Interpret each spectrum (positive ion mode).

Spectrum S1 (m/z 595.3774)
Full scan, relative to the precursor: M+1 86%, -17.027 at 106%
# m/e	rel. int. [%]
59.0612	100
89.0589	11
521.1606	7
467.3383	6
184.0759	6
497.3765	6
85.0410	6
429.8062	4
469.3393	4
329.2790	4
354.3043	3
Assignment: By mass alone: 89.0589 C4H9O2+, 85.0410 C3H5N2O+, 59.0612 C2H7N2+. No confident formula. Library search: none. Elutes at 2.5 min. Energy setting: 20.

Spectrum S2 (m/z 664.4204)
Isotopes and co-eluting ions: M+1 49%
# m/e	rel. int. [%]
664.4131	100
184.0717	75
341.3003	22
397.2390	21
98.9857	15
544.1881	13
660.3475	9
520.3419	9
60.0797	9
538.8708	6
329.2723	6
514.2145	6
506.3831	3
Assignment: By mass alone: 60.0797 C3H10N+. Formula candidates: C33H63NO10P+ (73% of fragment height). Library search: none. Elutes at 2.5 min. Energy setting: 20.

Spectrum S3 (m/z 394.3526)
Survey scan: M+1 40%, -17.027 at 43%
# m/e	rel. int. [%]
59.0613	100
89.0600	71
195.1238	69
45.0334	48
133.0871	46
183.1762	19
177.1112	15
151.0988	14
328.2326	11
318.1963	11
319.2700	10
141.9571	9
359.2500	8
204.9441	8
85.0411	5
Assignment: Ion formula probably C21H48NO5+. The call may need more than this one scan. (p = 0.80). Elutes at 4.7 min. Energy setting: 20.
Peak formulas, by exact mass: 45.0334: C2H5O+; 183.1762: C12H23O+; 195.1238: C8H19O5+
Chance of each structure for C21H44O5 [M+NH4]+: 11% 2-[2-[2-(2-tridecoxyethoxy)ethoxy]ethoxy]ethanol, CCCCCCCCCCCCCOCCOCCOCCOCCO; 89% other

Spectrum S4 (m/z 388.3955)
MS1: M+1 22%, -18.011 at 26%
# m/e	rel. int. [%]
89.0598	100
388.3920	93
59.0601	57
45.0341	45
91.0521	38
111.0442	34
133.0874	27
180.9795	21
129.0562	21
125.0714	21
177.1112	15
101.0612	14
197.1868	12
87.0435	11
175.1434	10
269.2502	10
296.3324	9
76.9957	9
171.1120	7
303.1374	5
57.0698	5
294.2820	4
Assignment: By mass alone: 101.0612 C5H9O2+, 89.0598 C4H9O2+, 87.0435 C4H7O2+, 59.0601 C2H7N2+, 57.0698 C4H9+, 45.0341 C2H5O+. Possible markers: 89.0598 (polyethylene glycol unit). No confident formula. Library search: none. Elutes at 11.5 min. Energy setting: 20.

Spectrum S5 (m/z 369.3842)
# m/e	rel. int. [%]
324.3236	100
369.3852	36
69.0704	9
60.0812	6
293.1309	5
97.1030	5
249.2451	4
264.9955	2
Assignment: Ion formula probably C23H49N2O+. This scan alone may not settle the call. (p = 0.70) The spectrum may be mixed. Elutes at 11.5 min. Energy setting: 20.
Peak formulas, by exact mass: 60.0812: C3H10N+; 69.0704: C5H9+; 324.3236: C21H42NO+ (C2H7N lost); 369.3852: C23H49N2O+ precursor
Chance of each structure for C23H48N2O [M+H]+: 24% Stearamidopropyl dimethylamine, CCCCCCCCCCCCCCCCCC(=O)NCCCN(C)C; 5% N-[3-(dimethylamino)propyl]-16-methylheptadecanamide, CC(C)CCCCCCCCCCCCCCC(=O)NCCCN(C)C; 71% other

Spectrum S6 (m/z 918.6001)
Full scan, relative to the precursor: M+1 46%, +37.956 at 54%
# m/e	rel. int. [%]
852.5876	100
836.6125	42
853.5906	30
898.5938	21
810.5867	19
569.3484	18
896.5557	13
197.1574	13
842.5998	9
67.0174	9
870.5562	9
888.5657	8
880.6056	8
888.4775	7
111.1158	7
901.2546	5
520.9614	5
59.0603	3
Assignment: Precursor loses HF to 898.5938. By mass alone: 111.1158 C8H15+. No confident formula. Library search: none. Elutes at 11.6 min. Energy setting: 20.

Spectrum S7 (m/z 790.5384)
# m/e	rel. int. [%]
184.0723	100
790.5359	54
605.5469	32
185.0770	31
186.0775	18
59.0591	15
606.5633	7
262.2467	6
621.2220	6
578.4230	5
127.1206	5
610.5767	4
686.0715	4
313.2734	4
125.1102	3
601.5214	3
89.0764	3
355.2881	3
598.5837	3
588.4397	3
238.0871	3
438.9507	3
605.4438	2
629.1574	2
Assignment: Ion formula probably C45H77NO8P+. The spectrum may be mixed. Elutes at 11.7 min. Energy setting: 20.
Peak formulas, by exact mass: 184.0723: C5H15NO4P+; 606.5633: C42H72NO+; 790.5359: C45H77NO8P+ precursor

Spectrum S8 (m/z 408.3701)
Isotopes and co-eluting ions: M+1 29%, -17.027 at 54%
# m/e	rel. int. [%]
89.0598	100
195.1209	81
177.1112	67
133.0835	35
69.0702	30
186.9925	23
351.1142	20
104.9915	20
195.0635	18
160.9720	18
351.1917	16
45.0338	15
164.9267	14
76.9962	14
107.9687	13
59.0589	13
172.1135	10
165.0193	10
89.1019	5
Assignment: By mass alone: 89.0598 C4H9O2+, 69.0702 C5H9+, 59.0589 C2H7N2+, 45.0338 C2H5O+. Possible markers: 89.0598 (polyethylene glycol unit). No confident formula. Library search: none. Elutes at 11.8 min. Energy setting: 20.

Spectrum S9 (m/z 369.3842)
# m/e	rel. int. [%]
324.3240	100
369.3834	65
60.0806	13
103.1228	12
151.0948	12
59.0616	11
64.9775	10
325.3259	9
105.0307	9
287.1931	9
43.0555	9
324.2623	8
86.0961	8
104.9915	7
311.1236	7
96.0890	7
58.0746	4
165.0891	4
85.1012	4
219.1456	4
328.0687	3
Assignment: Ion formula probably C23H49N2O+. (p = 0.53) The spectrum may be mixed. Elutes at 11.8 min. Energy setting: 20.
Peak formulas, by exact mass: 43.0555: C3H7+; 59.0616: C2H7N2+; 60.0806: C3H10N+; 85.1012: C6H13+; 86.0961: C5H12N+; 103.1228: C5H15N2+; 324.3240: C21H42NO+ (C2H7N lost); 369.3834: C23H49N2O+ precursor
Chance of each structure for C23H48N2O [M+H]+: 39% Stearamidopropyl dimethylamine, CCCCCCCCCCCCCCCCCC(=O)NCCCN(C)C; 6% N-[3-(dimethylamino)propyl]-16-methylheptadecanamide, CC(C)CCCCCCCCCCCCCCC(=O)NCCCN(C)C; 55% other

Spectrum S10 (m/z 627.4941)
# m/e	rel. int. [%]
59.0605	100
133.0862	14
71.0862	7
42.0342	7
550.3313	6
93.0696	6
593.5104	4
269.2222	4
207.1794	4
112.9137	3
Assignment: By mass alone: 71.0862 C5H11+, 59.0605 C2H7N2+, 42.0342 C2H4N+. No confident formula. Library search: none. Elutes at 11.9 min. Energy setting: 20.

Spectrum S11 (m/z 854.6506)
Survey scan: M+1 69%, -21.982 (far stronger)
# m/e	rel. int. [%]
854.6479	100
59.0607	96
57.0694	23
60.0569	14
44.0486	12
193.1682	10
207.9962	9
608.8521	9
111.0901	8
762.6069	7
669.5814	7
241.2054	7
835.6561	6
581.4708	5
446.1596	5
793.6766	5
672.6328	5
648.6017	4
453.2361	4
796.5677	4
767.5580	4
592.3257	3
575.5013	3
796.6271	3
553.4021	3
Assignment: By mass alone: 59.0607 C2H7N2+, 57.0694 C4H9+, 44.0486 C2H6N+. No confident formula. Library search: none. Elutes at 12.0 min. Energy setting: 20.

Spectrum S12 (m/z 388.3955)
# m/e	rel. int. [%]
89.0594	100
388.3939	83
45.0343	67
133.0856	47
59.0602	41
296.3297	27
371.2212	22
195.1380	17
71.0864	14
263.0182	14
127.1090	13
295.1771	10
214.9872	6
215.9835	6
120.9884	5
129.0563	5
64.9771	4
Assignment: By mass alone: 89.0594 C4H9O2+, 71.0864 C5H11+, 59.0602 C2H7N2+, 45.0343 C2H5O+. Possible markers: 89.0594 (polyethylene glycol unit). No confident formula. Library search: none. The spectrum may be mixed. Elutes at 12.4 min. Energy setting: 20.

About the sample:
Organism listed for the study: Mesocricetus auratus
MS platform: Agilent 6545 QTOF
This injection: material: Brain; chromatography: Reversed phase; Agilent InfinityLab Poroshell 120 EC-C18 (100 x 3mm,2.7um)
Data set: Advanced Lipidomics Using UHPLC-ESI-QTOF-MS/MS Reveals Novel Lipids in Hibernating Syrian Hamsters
